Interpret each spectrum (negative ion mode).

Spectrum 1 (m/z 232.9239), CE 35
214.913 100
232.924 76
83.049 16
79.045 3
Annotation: Reads as inorganic or metal-containing ion. Confidence 0.65. Retention 725 s.

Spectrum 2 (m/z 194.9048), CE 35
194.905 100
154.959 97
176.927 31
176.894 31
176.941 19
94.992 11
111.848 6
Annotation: Reads as inorganic or metal-containing ion. Confidence 0.80. The spectrum may be mixed. Retention 1279 s.

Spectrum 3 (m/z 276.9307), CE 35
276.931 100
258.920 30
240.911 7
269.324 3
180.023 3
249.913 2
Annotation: Reads as inorganic or metal-containing ion. Confidence 0.65. Retention 1457 s.

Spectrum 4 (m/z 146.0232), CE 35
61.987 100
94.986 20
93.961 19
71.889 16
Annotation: Reads as inorganic or metal-containing ion. Confidence 0.65. Retention 34 s.

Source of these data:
Source: Mus musculus
Instrument: Thermo Q Exactive Orbitrap
Sample: treatment: 13C-glucose infusion of dam for 3 hours; time: embryonic day 15; health: diabetic pregnancy (hyperglycemic); material: fetal brain; genotype: Akita diabetic dam; chromatography: HILIC; SeQuant ZIC-HILIC (150 x 2.1mm,5um)
Study: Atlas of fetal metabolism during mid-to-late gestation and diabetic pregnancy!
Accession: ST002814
